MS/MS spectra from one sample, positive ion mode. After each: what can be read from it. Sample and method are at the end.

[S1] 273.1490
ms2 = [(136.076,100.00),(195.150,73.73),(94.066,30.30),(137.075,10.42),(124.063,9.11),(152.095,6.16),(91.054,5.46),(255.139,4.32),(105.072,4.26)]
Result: Tentative composition C17H21O3+. A better scan would help confirm this. Some main peaks are unassigned, so the spectrum may be mixed. RT = 7.2 min

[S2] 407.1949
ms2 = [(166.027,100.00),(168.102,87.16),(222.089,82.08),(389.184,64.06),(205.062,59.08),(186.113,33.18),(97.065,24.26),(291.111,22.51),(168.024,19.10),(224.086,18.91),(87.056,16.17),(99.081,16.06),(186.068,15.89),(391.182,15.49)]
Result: Losses from the precursor: H2O to 389.184. Low-mass fragments fit 87.056 C3H7N2O+. No formula scored well. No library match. RT = 7.2 min

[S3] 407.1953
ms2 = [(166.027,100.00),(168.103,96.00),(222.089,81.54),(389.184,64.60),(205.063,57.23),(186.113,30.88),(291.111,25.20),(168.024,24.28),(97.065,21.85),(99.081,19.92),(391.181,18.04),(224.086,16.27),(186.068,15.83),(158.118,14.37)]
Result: Low-mass fragments fit 99.081 C6H11O+, 97.065 C6H9O+. No formula scored well. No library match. RT = 7.2 min

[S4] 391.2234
ms2 = [(117.071,100.00,"C9H9+"),(91.055,57.81,"C7H7+"),(119.086,40.50,"C9H11+"),(145.066,38.38,"C10H9O+"),(162.092,35.79,"C10H12NO+"),(115.054,15.30,"C9H7+"),(169.123,9.62,"C10H17O2+"),(144.082,8.86,"C10H10N+"),(97.065,7.60,"C6H9O+"),(195.104,7.07),(155.061,6.97,"C10H7N2+"),(153.092,6.94,"C9H13O2+"),(118.074,6.13),(125.097,5.38,"C8H13O+")]
Result: Tentative composition C21H31N2O5+. (p = 0.56). RT = 7.2 min

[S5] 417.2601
ms2 = [(401.265,100.00),(383.255,85.45),(196.134,80.08,"C11H18NO2+"),(214.144,52.88,"C11H20NO3+"),(204.123,50.20,"C9H18NO4+"),(399.250,44.43,"C20H35N2O6+"),(148.061,38.60,"C5H10NO4+"),(109.102,33.23,"C8H13+"),(150.077,22.90,"C5H12NO4+"),(206.138,21.77),(213.160,17.18,"C11H21N2O2+"),(187.098,14.23,"C9H15O4+"),(127.112,14.10,"C8H15O+"),(168.103,9.86,"C9H14NO2+")]
Result: C20H37N2O7+; most likely C20H36N2O7 as [M+H]+. No structure assigned. Likely class: Carboxylic acids and derivatives. (p = 0.95). RT = 7.2 min

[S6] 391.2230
ms2 = [(117.070,100.00,"C9H9+"),(91.055,63.72,"C7H7+"),(145.066,60.74,"C10H9O+"),(162.091,46.29,"C10H12NO+"),(119.086,37.45,"C9H11+"),(115.055,19.35,"C9H7+"),(125.096,9.71,"C8H13O+"),(169.123,9.56,"C10H17O2+"),(144.081,8.47,"C10H10N+"),(355.255,8.32),(153.092,7.81,"C9H13O2+"),(97.067,7.74),(155.060,7.30,"C10H7N2+"),(195.102,6.79,"C11H15O3+")]
Result: Tentative composition C21H31N2O5+. (p = 0.56). RT = 7.2 min

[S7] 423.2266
ms2 = [(405.216,100.00,"C20H34KN2O4+"),(387.205,95.70,"C20H32KN2O3+"),(182.118,67.48,"C10H16NO2+"),(168.043,61.33,"C6H11KNO2+"),(200.128,41.75,"C10H18NO3+"),(224.105,30.54,"C10H19KNO2+"),(407.214,25.73),(389.204,23.28),(199.144,18.65,"C10H19N2O2+"),(113.097,18.08,"C7H13O+"),(406.220,17.35),(388.208,15.52),(170.040,11.15),(275.116,10.81,"C13H20KN2O2+")]
Result: C20H36KN2O5+; most likely C20H36N2O5 as [M+K]+. No structure assigned. This ion alone may not settle the call. (p = 0.75). RT = 7.3 min

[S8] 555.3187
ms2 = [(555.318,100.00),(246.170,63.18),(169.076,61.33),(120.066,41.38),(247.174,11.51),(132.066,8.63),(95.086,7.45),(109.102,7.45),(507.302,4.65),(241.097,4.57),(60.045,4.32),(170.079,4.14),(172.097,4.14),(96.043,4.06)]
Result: Low-mass fragments fit 132.066 C5H10NO3+, 120.066 C4H10NO3+, 109.102 C8H13+, 95.086 C7H11+, 60.045 C2H6NO+. No formula scored well. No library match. RT = 7.3 min

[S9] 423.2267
ms2 = [(405.216,100.00,"C20H34KN2O4+"),(387.204,98.14,"C20H32KN2O3+"),(182.118,79.98,"C10H16NO2+"),(168.043,68.46,"C6H11KNO2+"),(200.129,53.42,"C10H18NO3+"),(224.105,43.16,"C10H19KNO2+"),(113.096,28.81,"C7H13O+"),(199.145,25.85,"C10H19N2O2+"),(389.204,24.78),(407.214,23.95),(60.045,21.01,"C2H6NO+"),(388.208,18.53),(406.219,18.18),(87.057,14.25,"C3H7N2O+")]
Result: C20H36KN2O5+; most likely C20H36N2O5 as [M+K]+. No structure assigned. This ion alone may not settle the call. (p = 0.74). RT = 7.3 min

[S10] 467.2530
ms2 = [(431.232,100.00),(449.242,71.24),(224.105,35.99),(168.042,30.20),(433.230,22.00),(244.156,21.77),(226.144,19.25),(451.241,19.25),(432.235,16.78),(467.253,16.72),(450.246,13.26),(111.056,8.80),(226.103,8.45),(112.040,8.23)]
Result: Losses from the precursor: H2O to 449.242, 2 H2O to 431.232. Low-mass fragments fit 112.040 C5H6NO2+, 111.056 C5H7N2O+. No formula scored well. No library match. RT = 7.3 min

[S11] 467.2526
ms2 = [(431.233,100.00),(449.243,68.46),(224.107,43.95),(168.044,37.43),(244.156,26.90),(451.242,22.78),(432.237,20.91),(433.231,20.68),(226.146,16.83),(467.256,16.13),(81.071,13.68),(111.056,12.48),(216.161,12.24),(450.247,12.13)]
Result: Losses from the precursor: H2O to 449.243, 2 H2O to 431.233. Low-mass fragments fit 111.056 C5H7N2O+, 81.071 C6H9+. No formula scored well. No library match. RT = 7.3 min

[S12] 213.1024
ms2 = [(213.102,100.00,"precursor"),(136.064,56.93,"C7H8N2O+•"),(108.068,48.61,"C6H8N2+•"),(107.061,31.40,"C6H7N2+"),(93.058,13.50,"C6H7N+•"),(92.050,12.79,"C6H6N+ from *Nc1ccccc1"),(80.050,9.28,"C5H6N+"),(81.058,5.54),(185.108,5.16,"C12H13N2+"),(168.081,4.07,"C12H10N+"),(135.057,3.98,"C7H7N2O+ from *Nc1ccc(NC=O)cc1"),(183.092,3.65,"C12H11N2+"),(184.100,3.65),(129.046,2.70)]
Result: [M+H]+ of C13H12N2O, probably N-(4-anilinophenyl)formamide, O=CNc1ccc(Nc2ccccc2)cc1. Likely class: Benzene and substituted derivatives. (p = 0.74). RT = 7.3 min.
Ranked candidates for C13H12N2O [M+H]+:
- N-(4-anilinophenyl)formamide, O=CNc1ccc(Nc2ccccc2)cc1: 0.74
- not listed: 0.26

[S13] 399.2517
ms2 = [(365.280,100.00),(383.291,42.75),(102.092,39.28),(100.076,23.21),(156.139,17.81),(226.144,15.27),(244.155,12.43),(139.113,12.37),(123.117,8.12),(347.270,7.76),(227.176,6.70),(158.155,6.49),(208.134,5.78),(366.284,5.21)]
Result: Tentative composition C20H35N2O6+. This ion alone may not settle the call. Some main peaks are unassigned, so the spectrum may be mixed. RT = 7.3 min

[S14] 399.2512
ms2 = [(365.280,100.00),(100.076,47.41,"C5H10NO+"),(156.139,44.70,"C9H18NO+"),(383.290,43.14),(102.092,41.36,"C5H12NO+"),(139.112,22.73,"C9H15O+"),(226.144,22.25,"C12H20NO3+"),(244.155,15.70,"C12H22NO4+"),(158.154,11.71,"C9H20NO+"),(152.108,10.16,"C9H14NO+"),(225.160,10.16,"C12H21N2O2+"),(84.081,9.49,"C5H10N+"),(347.269,8.93),(208.134,8.58,"C12H18NO2+")]
Result: Tentative composition C20H35N2O6+. This ion alone may not settle the call. (p = 0.65). RT = 7.3 min

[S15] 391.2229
ms2 = [(117.071,100.00,"C9H9+"),(145.065,83.84,"C10H9O+"),(91.054,64.99,"C7H7+"),(162.092,58.50,"C10H12NO+"),(119.086,47.41,"C9H11+"),(115.055,23.05,"C9H7+"),(169.123,13.15,"C10H17O2+"),(155.061,10.95,"C10H7N2+"),(195.103,9.85,"C11H15O3+"),(93.071,7.54,"C7H9+"),(167.107,7.44,"C10H15O2+"),(163.076,7.28,"C10H11O2+"),(96.045,6.34,"C5H6NO+"),(232.097,5.97,"C13H14NO3+")]
Result: Tentative composition C21H31N2O5+. (p = 0.56). RT = 7.3 min

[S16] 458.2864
ms2 = [(245.150,100.00,"C11H21N2O4+"),(150.092,94.43,"C9H12NO+"),(440.276,89.60,"C22H38N3O6+"),(139.075,86.62,"C8H11O2+"),(130.050,54.00,"C5H8NO3+"),(84.082,39.40,"C5H10N+"),(228.123,35.28,"C11H18NO4+"),(172.060,33.15,"C7H10NO4+"),(109.102,31.25,"C8H13+"),(151.076,27.78,"C9H11O2+"),(209.129,24.11,"C11H17N2O2+"),(198.113,23.66,"C10H16NO3+"),(214.145,23.22,"C11H20NO3+"),(156.102,21.31,"C8H14NO2+")]
Result: C22H40N3O7+; most likely C22H39N3O7 as [M+H]+. No structure assigned. (p = 0.90). RT = 7.4 min

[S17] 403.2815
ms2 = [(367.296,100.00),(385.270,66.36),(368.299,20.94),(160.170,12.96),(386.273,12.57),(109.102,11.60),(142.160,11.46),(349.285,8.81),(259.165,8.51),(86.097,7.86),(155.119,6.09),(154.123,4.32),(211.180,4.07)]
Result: Composition C20H39N2O6+; not identified further. A better scan would help confirm this. Some main peaks are unassigned, so the spectrum may be mixed. RT = 7.4 min

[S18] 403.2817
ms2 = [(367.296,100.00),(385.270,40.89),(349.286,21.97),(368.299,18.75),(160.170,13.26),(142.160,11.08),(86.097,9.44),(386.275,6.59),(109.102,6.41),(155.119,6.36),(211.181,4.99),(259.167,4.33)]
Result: Tentative composition C20H39N2O6+. A better scan would help confirm this. Some main peaks are unassigned, so the spectrum may be mixed. RT = 7.4 min

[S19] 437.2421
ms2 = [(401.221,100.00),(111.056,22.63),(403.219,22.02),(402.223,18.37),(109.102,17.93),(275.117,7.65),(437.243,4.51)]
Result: Losses from the precursor: 2 H2O to 401.221. Low-mass fragments fit 111.056 C5H7N2O+, 109.102 C8H13+. No formula scored well. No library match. RT = 7.4 min

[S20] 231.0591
ms2 = [(144.045,100.00,"C9H6NO+"),(116.050,29.54,"C8H6N+"),(88.022,16.43,"C3H6NS+"),(89.039,14.09,"C7H5+"),(145.048,6.60)]
Result: Tentatively 3-(4,5-dihydro-1,3-thiazole-2-carbonyl)-1H-indole, O=C(C1=NCCS1)c1c[nH]c2ccccc12 (C12H10N2OS, [M+H]+). Likely class: Indoles and derivatives. (p = 0.56). RT = 7.5 min.
Ranked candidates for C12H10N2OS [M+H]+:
- 3-(4,5-dihydro-1,3-thiazole-2-carbonyl)-1H-indole, O=C(C1=NCCS1)c1c[nH]c2ccccc12: 0.56
- not listed: 0.44

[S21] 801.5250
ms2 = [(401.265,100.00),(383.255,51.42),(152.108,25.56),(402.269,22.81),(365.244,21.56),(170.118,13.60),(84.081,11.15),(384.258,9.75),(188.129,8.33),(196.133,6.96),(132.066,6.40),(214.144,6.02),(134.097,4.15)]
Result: The ion at 401.265 would be the monomer if this is a proton-bound dimer. Low-mass fragments fit 132.066 C5H10NO3+, 84.081 C5H10N+. No formula scored well. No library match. RT = 7.5 min

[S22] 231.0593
ms2 = [(144.045,100.00,"C9H6NO+"),(116.050,35.89,"C8H6N+"),(88.022,19.25,"C3H6NS+"),(89.039,15.50,"C7H5+"),(145.049,8.34)]
Result: Tentatively 3-(4,5-dihydro-1,3-thiazole-2-carbonyl)-1H-indole, O=C(C1=NCCS1)c1c[nH]c2ccccc12 (C12H10N2OS, [M+H]+). Likely class: Indoles and derivatives. (p = 0.55). RT = 7.5 min.
Ranked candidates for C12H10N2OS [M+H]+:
- 3-(4,5-dihydro-1,3-thiazole-2-carbonyl)-1H-indole, O=C(C1=NCCS1)c1c[nH]c2ccccc12: 0.55
- not listed: 0.45

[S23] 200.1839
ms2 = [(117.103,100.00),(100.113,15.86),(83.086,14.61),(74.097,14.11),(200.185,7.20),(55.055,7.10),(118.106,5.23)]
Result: No formula scored well. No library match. RT = 7.5 min

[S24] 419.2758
ms2 = [(206.139,100.00,"C9H20NO4+"),(116.107,32.74,"C6H14NO+"),(109.101,10.21,"C8H13+"),(385.268,10.15),(214.145,8.81,"C11H20NO3+"),(86.097,6.90,"C5H12N+"),(207.143,5.30),(158.118,5.28,"C8H16NO2+"),(60.045,4.29,"C2H6NO+"),(95.086,4.19,"C7H11+")]
Result: C20H39N2O7+; most likely C20H38N2O7 as [M+H]+. No structure assigned. Likely class: Carboxylic acids and derivatives. (p = 0.72). RT = 7.5 min

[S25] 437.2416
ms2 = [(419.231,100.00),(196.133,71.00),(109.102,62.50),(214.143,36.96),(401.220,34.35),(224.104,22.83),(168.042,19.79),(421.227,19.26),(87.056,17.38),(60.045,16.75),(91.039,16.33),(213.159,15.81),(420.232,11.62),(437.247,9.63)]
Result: Losses from the precursor: 2 H2O to 401.220. Low-mass fragments fit 109.102 C8H13+, 91.039 C3H7O3+, 87.056 C3H7N2O+, 60.045 C2H6NO+. Ranked ion formulas (unconfirmed): C24H34N2NaO4+ (score 0.28, explains 86%). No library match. RT = 7.5 min

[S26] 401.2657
ms2 = [(365.280,100.00),(152.108,54.79,"C9H14NO+"),(84.081,46.07,"C5H10N+"),(383.255,42.48,"C20H35N2O5+"),(158.155,41.26,"C9H20NO+"),(170.119,27.00,"C9H16NO2+"),(109.102,26.90,"C8H13+"),(196.134,21.72,"C11H18NO2+"),(365.248,19.34),(366.284,17.87),(132.066,17.26,"C5H10NO3+"),(214.145,15.45,"C11H20NO3+"),(188.129,14.89,"C9H18NO3+"),(122.097,13.44,"C8H12N+")]
Result: C20H37N2O6+; most likely C20H36N2O6 as [M+H]+. No structure assigned. Likely class: Carboxylic acids and derivatives. (p = 0.91). RT = 7.5 min.
Ranked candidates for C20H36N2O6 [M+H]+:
- C=C(C)CC(NC(=O)C(CO)NC(=O)CCCCC(C)C)C(O)C1(CO)CO1 (in silico): 0.19
- not listed: 0.81

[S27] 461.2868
ms2 = [(425.266,100.00,"C22H37N2O6+"),(443.276,84.72,"C22H39N2O7+"),(97.029,52.69,"C5H5O2+"),(109.102,36.35,"C8H13+"),(196.134,29.52,"C11H18NO2+"),(192.088,24.61,"C7H14NO5+"),(214.145,24.04,"C11H20NO3+"),(248.151,23.91,"C11H22NO5+"),(426.270,18.03),(444.281,16.60),(461.289,11.99,"precursor"),(152.108,11.70,"C9H14NO+"),(96.045,9.86,"C5H6NO+"),(84.082,9.80,"C5H10N+")]
Result: Tentative composition C22H41N2O8+. (p = 0.70). RT = 7.6 min

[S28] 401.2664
ms2 = [(158.155,100.00,"C9H20NO+"),(144.139,71.09,"C8H18NO+"),(84.081,28.22,"C5H10N+"),(152.108,21.41,"C9H14NO+"),(100.076,17.38,"C5H10NO+"),(170.118,15.53,"C9H16NO2+"),(198.112,14.73,"C10H16NO3+"),(196.134,10.71,"C11H18NO2+"),(156.139,10.64,"C9H18NO+"),(383.256,9.91,"C20H35N2O5+"),(109.102,9.65,"C8H13+"),(258.134,9.19,"C12H20NO5+"),(214.143,9.06),(226.144,8.99,"C12H20NO3+")]
Result: C20H37N2O6+; most likely C20H36N2O6 as [M+H]+. No structure assigned. Likely class: Carboxylic acids and derivatives. A better scan would help confirm this. (p = 0.90). RT = 7.6 min.
Ranked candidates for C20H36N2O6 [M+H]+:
- C=C(C)CC(NC(=O)C(CO)NC(=O)CCCCC(C)C)C(O)C1(CO)CO1 (in silico): 0.17
- not listed: 0.83

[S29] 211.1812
ms2 = [(86.097,100.00,"C5H12N+ from *N1CCCCC1"),(112.076,59.33,"C6H10NO+ from *C(=O)N1CCCCC1"),(211.181,52.93,"precursor"),(129.103,11.85,"C6H13N2O+ from *NC(=O)N1CCCCC1"),(115.055,5.63,"C9H7+")]
Result: [M+H]+ of C12H22N2O, probably N-cyclohexylpiperidine-1-carboxamide, O=C(NC1CCCCC1)N1CCCCC1. (p = 0.72). RT = 7.6 min.
Ranked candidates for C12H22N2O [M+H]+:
- N-cyclohexylpiperidine-1-carboxamide, O=C(NC1CCCCC1)N1CCCCC1: 0.72
- not listed: 0.28

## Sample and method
Organism: Streptomyces sp. BRA-346
Instrument: ESI-qQTOF Impact II
Treatment: ampicillin
Medium: A1 medium
Dose: 100 ug/ml
Study: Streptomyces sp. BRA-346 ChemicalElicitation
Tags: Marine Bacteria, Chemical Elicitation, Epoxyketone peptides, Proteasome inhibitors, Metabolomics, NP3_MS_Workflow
